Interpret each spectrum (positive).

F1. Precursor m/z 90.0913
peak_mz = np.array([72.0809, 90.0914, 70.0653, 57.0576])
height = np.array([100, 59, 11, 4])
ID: Likely Dimethylethanolamine, CN(C)CCO (C4H11NO, [M+H]+). Estimated probability 0.77. The spectrum may be mixed. Retention time: 1923 s. Energy setting: 53.
Candidates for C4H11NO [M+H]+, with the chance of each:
- Dimethylethanolamine, CN(C)CCO (0.77)
- none of these (0.23)
Annotated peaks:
- 72.0809 = C4H10N+
- 90.0914 = C4H12NO+ (precursor)

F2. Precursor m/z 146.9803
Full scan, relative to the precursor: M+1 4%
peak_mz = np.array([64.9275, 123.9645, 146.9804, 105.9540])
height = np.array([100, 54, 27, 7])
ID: Likely inorganic or metal-containing ion. Estimated probability 0.80. Retention time: 1929 s. Energy setting: 53.

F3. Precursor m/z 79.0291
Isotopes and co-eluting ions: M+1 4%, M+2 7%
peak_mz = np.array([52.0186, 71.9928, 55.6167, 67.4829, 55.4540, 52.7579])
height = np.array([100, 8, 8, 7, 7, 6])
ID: Ion formula C4H3N2+; adduct and structure open. Estimated probability 0.95. Retention time: 1923 s. Energy setting: 53.
Annotated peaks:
- 52.0186 = C3H2N+

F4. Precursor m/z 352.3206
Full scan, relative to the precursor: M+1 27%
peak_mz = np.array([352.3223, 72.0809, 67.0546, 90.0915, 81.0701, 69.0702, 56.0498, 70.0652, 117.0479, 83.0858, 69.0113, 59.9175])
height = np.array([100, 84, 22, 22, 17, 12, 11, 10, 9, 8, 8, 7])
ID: [M+H]+ of C22H41NO2; a weak lead is 2-(dimethylamino)ethyl (9Z,12Z)-octadeca-9,12-dienoate, CCCCCC=CCC=CCCCCCCCC(=O)OCCN(C)C or something close to it. Estimated probability 0.53. Retention time: 1917 s. Energy setting: 53.
Candidates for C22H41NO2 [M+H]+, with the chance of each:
- 2-(dimethylamino)ethyl (9Z,12Z)-octadeca-9,12-dienoate, CCCCCC=CCC=CCCCCCCCC(=O)OCCN(C)C (0.53)
- N-(1-hydroxybutan-2-yl)octadeca-9,12-dienamide, CCCCCC=CCC=CCCCCCCCC(=O)NC(CC)CO (0.05)
- none of these (0.42)
Annotated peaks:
- 56.0498 = C3H6N+
- 67.0546 = C5H7+
- 69.0702 = C5H9+
- 70.0652 = C4H8N+
- 72.0809 = C4H10N+
- 81.0701 = C6H9+
- 83.0858 = C6H11+
- 90.0915 = C4H12NO+
- 352.3223 = C22H42NO2+ (precursor)

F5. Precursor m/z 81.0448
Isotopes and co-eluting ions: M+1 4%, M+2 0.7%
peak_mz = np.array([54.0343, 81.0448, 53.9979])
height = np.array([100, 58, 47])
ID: Ion C4H5N2+, likely [M+H]+ of C4H4N2; structure open. Estimated probability 0.71. Retention time: 1922 s. Energy setting: 53.
Candidates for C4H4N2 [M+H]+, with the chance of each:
- Pyrimidine, c1cncnc1 (0.37)
- Pyrazine, c1cnccn1 (0.14)
- Pyridazine, c1ccnnc1 (0.04)
- none of these (0.45)
Annotated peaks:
- 54.0343 = C3H4N+
- 81.0448 = C4H5N2+ (precursor)

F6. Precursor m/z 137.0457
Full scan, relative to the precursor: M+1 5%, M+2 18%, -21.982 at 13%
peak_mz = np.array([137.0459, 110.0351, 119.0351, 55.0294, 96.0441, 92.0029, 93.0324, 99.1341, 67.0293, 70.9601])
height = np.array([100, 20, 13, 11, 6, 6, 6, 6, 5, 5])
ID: Likely Hypoxanthine, Oc1ncnc2nc[nH]c12 (C5H4N4O, [M+H]+). Estimated probability 0.74. Retention time: 1929 s. Energy setting: 53.
Candidates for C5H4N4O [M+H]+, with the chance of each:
- Hypoxanthine, Oc1ncnc2nc[nH]c12 (0.74)
- Allopurinol, Oc1ncnc2n[nH]cc12 (0.05)
- none of these (0.21)
Annotated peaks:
- 55.0294 = C2H3N2+
- 67.0293 = C3H3N2+
- 93.0324 = C4H3N3+•
- 110.0351 = C4H4N3O+
- 119.0351 = C5H3N4+
- 137.0459 = C5H5N4O+ (precursor)

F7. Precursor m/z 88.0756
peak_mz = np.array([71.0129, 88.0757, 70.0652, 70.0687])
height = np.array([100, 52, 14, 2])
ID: Ion C4H10NO+, likely [M+H]+ of C4H9NO; structure open. Much of the strong signal is not assigned to this ion. The spectrum may be mixed. Retention time: 1923 s. Energy setting: 53.

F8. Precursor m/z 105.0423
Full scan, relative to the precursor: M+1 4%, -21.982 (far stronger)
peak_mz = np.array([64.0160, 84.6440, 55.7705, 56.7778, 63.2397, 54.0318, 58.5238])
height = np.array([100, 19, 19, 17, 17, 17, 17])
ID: Tentative composition C4H6N2Na+. This scan alone may not settle the call. Retention time: 1919 s. Energy setting: 53.

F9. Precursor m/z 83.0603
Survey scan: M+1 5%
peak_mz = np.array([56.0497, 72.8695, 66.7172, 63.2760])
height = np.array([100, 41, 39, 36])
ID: Ion formula C4H7N2+; adduct and structure open. This scan alone may not settle the call. Much of the strong signal is not assigned to this ion. Retention time: 1926 s. Energy setting: 53.

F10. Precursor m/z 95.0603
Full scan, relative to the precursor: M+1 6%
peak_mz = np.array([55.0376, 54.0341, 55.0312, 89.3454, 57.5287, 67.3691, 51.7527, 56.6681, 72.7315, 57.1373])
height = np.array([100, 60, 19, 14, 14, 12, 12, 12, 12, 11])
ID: Ion formula C5H7N2+; adduct and structure open. Much of the strong signal is not assigned to this ion. Retention time: 1933 s. Energy setting: 53.

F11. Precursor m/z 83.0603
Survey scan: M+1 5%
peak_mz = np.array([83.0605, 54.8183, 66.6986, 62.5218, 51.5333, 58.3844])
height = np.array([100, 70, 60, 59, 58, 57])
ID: Ion formula C4H7N2+; adduct and structure open. This scan alone may not settle the call. Much of the strong signal is not assigned to this ion. Retention time: 1926 s. Energy setting: 53.

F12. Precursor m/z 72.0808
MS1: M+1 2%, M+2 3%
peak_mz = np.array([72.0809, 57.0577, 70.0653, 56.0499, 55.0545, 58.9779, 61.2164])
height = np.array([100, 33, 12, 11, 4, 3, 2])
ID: Ion formula C4H10N+; adduct and structure open. Estimated probability 1.00. Retention time: 1926 s. Energy setting: 53.
Annotated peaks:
- 55.0545 = C4H7+
- 56.0499 = C3H6N+
- 72.0809 = C4H10N+ (precursor)

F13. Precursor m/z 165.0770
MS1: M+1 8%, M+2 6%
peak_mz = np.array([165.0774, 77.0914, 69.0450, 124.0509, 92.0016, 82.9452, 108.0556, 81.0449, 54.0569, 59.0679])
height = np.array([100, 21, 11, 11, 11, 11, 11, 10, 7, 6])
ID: Ion formula C7H9N4O+; adduct and structure open. Estimated probability 0.96. Retention time: 1930 s. Energy setting: 53.
Annotated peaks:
- 69.0450 = C3H5N2+
- 81.0449 = C4H5N2+
- 92.0016 = C4N2O+•
- 108.0556 = C5H6N3+
- 124.0509 = C5H6N3O+
- 165.0774 = C7H9N4O+ (precursor)

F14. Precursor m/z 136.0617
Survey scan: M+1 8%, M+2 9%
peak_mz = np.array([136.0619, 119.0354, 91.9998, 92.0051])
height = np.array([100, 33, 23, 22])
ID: Ion formula C5H6N5+; adduct and structure open. Retention time: 1929 s. Energy setting: 53.

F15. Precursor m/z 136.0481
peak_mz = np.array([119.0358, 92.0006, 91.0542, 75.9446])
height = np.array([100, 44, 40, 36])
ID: Ion formula C4H7N3NaO+; adduct and structure open. Another ion of the same compound would help confirm this. The spectrum may be mixed. Retention time: 1930 s. Energy setting: 53.

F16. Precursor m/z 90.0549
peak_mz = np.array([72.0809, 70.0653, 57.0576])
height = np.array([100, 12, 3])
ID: Ion formula C3H8NO2+; adduct and structure open. Much of the strong signal is not assigned to this ion. The spectrum may be mixed. Retention time: 1932 s. Energy setting: 53.

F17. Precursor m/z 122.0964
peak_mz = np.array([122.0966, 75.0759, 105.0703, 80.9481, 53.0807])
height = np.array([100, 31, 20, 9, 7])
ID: Ion formula C8H12N+; adduct and structure open. The spectrum may be mixed. Retention time: 1930 s. Energy setting: 53.

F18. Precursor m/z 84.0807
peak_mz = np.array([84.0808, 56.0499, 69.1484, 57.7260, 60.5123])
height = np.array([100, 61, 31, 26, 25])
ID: Ion formula C5H10N+; adduct and structure open. This scan alone may not settle the call. The spectrum may be mixed. Retention time: 1919 s. Energy setting: 53.

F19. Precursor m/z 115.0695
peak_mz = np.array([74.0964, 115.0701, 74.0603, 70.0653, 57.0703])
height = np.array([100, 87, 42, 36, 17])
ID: Ion formula C4H8N3O+; adduct and structure open. The selected precursor is its M+1 isotope peak. Retention time: 1926 s. Energy setting: 53.

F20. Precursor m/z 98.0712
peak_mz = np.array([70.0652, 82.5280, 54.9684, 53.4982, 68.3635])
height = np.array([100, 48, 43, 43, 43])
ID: Ion formula C4H8N3+; adduct and structure open. Another ion of the same compound would help confirm this. The spectrum may be mixed. Retention time: 1917 s. Energy setting: 53.

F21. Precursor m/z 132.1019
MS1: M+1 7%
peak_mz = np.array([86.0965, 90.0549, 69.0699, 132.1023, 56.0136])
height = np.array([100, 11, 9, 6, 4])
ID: [M+H]+ of C6H13NO2; a weak lead is Leucine, CC(C)CC(N)C(=O)O or something close to it. Likely class: Carboxylic acids and derivatives. Estimated probability 0.55. Retention time: 1932 s. Energy setting: 53.
Candidates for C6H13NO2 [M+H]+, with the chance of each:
- Leucine, CC(C)CC(N)C(=O)O (0.39)
- Isoleucine, CCC(C)C(N)C(=O)O (0.10)
- none of these (0.51)
Annotated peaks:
- 69.0699 = C5H9+
- 86.0965 = C5H12N+
- 90.0549 = C3H8NO2+
- 132.1023 = C6H14NO2+ (precursor)

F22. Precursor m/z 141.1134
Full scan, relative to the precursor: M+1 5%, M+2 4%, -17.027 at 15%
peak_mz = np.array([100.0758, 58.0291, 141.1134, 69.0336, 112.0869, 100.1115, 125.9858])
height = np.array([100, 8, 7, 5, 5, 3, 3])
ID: Tentative composition C6H13N4+. Retention time: 1926 s. Energy setting: 53.

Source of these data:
Source: Mus musculus
MS platform: Thermo Q Exactive Orbitrap
Material: duodenum intestinal content
Time: 4 h after injection
Treatment: intracerebroventricular leptin
Dose: 3 µg per mouse
This injection: treatment group: Leptin; sample source: Intestinal content
Study: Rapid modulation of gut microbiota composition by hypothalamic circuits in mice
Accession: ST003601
